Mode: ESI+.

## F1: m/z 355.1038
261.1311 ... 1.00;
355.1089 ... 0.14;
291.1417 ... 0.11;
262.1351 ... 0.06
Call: Peaks explained: 291.1417 C11H24NaO7+, 261.1311 C10H22NaO6+. Likely formula C11H24O9S ([M+Na]+, ion C11H24NaO9S+). Elutes at 32 s.
Ranked candidates for C11H24O9S [M+Na]+: 14% O=S(O)OCOCCOCCOCCOCCOCCO (in silico) | 86% something else

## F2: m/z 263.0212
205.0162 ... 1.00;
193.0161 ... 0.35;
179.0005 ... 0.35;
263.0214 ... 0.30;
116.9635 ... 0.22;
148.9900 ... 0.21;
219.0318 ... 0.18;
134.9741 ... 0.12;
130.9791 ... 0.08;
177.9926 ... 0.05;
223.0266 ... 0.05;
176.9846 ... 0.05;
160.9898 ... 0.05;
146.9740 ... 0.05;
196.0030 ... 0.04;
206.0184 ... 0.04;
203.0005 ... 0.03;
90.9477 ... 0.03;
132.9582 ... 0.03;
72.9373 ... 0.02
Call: Likely iron adduct ion: FeC8H15O6+. Elutes at 33 s.

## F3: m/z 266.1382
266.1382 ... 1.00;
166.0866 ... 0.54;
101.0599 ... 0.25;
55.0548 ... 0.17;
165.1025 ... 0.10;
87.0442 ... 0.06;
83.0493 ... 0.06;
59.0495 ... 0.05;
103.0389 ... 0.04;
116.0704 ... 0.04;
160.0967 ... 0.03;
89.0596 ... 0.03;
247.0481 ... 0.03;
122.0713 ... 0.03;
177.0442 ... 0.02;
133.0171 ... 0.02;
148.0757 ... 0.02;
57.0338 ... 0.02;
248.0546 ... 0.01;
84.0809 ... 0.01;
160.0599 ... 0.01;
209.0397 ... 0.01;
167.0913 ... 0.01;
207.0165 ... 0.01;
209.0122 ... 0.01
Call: Ion formula C14H20NO4+; adduct and structure open. A better scan would help confirm this. Elutes at 33 s.

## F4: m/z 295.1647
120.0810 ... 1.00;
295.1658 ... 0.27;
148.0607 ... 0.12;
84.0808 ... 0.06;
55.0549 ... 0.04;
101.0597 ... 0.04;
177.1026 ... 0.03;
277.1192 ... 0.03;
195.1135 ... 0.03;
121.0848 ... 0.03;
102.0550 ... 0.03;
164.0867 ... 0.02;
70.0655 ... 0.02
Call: Fragments: 148.0607 C5H10NO4+, 120.0810 C8H10N+, 84.0808 C5H10N+. Likely formula C15H22N2O4 ([M+H]+, ion C15H23N2O4+). Class: Carboxylic acids and derivatives. Elutes at 34 s.

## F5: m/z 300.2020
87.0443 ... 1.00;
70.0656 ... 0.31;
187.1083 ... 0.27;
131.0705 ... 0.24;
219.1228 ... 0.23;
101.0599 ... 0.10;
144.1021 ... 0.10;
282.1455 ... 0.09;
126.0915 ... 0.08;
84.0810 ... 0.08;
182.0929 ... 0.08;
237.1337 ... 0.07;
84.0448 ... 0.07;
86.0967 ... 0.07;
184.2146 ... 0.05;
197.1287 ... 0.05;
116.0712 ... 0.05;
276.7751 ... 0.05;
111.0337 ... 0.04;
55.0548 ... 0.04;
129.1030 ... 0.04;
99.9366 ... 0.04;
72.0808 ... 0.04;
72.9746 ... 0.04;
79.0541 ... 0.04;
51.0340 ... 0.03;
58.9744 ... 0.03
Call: Tentative composition C12H30NO7+. A better scan would help confirm this. Elutes at 35 s.

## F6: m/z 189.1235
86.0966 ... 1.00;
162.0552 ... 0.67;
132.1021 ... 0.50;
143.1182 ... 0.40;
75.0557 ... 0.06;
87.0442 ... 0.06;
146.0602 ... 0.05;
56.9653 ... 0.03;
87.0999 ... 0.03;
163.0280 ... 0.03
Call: Losses from the precursor: CH2O2 to 143.1182. Fragments: 132.1021 C6H14NO2+, 86.0966 C5H12N+. Likely formula C8H16N2O3 ([M+H]+, ion C8H17N2O3+). Class: Carboxylic acids and derivatives. Elutes at 36 s.
Ranked candidates for C8H16N2O3 [M+H]+: 30% Gly-Leu, CC(C)CC(NC(=O)CN)C(=O)O | 5% Gly-Ile, CCC(C)C(NC(=O)CN)C(=O)O | 65% something else

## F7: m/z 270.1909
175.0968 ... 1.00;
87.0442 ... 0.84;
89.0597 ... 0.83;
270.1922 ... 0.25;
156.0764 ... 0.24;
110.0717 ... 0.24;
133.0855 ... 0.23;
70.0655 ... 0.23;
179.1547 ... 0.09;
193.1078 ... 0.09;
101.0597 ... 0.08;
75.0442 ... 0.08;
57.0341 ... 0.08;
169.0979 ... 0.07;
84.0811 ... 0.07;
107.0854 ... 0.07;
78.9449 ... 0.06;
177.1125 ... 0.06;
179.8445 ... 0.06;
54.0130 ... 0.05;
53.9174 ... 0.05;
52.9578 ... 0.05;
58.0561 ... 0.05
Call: Fragments: 175.0968 C8H15O4+, 87.0442 C4H7O2+. Tentative composition C11H28NO6+. Elutes at 36 s.

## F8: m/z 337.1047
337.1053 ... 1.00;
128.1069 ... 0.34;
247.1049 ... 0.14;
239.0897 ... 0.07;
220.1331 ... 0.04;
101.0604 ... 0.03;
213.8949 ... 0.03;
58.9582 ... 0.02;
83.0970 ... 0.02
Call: Low-mass fragments fit 128.1069 C7H14NO+, 101.0604 C5H9O2+. Elutes at 37 s.

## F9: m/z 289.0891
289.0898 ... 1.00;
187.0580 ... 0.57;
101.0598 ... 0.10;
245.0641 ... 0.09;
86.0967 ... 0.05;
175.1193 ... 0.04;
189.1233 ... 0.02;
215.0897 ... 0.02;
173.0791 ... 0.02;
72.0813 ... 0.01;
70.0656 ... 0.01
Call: Tentative composition C10H18NaO8+. A better scan would help confirm this. Elutes at 37 s.

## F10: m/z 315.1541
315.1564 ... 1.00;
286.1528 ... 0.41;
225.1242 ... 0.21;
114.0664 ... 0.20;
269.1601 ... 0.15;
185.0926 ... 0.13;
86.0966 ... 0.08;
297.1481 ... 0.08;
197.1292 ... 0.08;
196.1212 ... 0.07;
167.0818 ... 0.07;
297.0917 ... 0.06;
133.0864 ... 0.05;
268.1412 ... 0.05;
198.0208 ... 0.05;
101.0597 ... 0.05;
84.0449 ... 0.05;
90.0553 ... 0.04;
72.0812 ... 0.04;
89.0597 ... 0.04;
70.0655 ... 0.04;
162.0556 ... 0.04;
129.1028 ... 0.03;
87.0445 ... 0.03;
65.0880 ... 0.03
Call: Main product ions: 225.1242 C11H17N2O3+, 197.1292 C10H17N2O2+, 185.0926 C8H13N2O3+, 167.0818 C8H11N2O2+, 101.0597 C5H9O2+, 86.0966 C5H12N+. Tentative composition C14H23N2O6+. Elutes at 38 s.

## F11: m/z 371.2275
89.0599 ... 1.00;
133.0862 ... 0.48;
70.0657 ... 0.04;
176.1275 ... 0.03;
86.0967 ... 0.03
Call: Tentative composition C16H35O9+. Elutes at 38 s.

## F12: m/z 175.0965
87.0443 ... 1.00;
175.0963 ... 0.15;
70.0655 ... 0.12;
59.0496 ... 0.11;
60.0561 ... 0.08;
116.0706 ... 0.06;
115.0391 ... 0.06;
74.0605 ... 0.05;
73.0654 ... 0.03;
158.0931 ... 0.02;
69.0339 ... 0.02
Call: Low-mass fragments fit 87.0443 C4H7O2+, 70.0655 C4H8N+, 59.0496 C3H7O+. Elutes at 38 s.

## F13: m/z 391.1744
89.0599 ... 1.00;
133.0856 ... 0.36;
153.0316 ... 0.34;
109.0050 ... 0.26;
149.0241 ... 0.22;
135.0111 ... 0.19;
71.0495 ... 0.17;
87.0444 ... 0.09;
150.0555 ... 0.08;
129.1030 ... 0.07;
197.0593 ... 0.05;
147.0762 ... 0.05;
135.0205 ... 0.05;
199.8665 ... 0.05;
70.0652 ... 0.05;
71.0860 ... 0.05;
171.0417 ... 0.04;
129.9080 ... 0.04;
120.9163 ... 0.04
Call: Low-mass fragments fit 89.0599 C4H9O2+, 87.0444 C4H7O2+, 71.0495 C4H7O+. Elutes at 39 s.

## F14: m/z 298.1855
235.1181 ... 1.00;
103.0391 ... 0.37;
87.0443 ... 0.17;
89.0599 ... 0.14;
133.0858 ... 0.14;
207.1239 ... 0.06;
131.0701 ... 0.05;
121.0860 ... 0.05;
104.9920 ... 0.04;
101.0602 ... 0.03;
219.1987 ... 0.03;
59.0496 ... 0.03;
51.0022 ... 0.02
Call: Fragment formulas: 235.1181 C10H19O6+, 103.0391 C4H7O3+, 89.0599 C4H9O2+, 87.0443 C4H7O2+. Likely formula C12H24O7 ([M+NH4]+, ion C12H28NO7+). Elutes at 41 s.

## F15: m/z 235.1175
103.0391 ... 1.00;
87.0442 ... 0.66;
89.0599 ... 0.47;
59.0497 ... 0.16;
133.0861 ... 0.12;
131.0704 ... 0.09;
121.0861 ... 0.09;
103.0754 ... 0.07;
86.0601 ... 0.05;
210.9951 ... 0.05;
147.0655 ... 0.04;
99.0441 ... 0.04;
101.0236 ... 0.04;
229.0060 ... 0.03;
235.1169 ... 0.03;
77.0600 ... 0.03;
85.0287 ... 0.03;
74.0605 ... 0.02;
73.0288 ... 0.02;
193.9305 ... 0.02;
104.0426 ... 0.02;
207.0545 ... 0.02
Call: Losses from the precursor: C6H10O4 to 89.0599. Fragments: 103.0391 C4H7O3+, 89.0599 C4H9O2+, 87.0442 C4H7O2+, 59.0497 C3H7O+. Likely formula C10H18O6 ([M+H]+, ion C10H19O6+). Elutes at 41 s.
Ranked candidates: 12% O=C1COCCOCCOCCOCCO1 as [M+H]+ (in silico) | 5% O=C(CO)OCCOCCOCCOCCO as [M+H-H2O]+ | 83% something else

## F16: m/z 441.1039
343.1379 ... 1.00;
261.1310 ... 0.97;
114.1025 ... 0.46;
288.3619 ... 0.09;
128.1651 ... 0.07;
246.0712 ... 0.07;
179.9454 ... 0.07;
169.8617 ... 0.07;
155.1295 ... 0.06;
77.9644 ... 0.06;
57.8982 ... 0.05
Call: Likely formula C14H26O12S ([M+Na]+, ion C14H26NaO12S+). Another ion of the same compound would help confirm this. Elutes at 42 s.

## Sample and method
Organism: Homo sapiens
MS platform: Q Exactive
Preparation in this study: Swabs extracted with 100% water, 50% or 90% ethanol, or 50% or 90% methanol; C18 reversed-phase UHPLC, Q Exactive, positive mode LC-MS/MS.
Run details: material: feces; method: C18 RP-UHPLC Q Exactive positive; extract: 50% methanol; swab type: S1
Project: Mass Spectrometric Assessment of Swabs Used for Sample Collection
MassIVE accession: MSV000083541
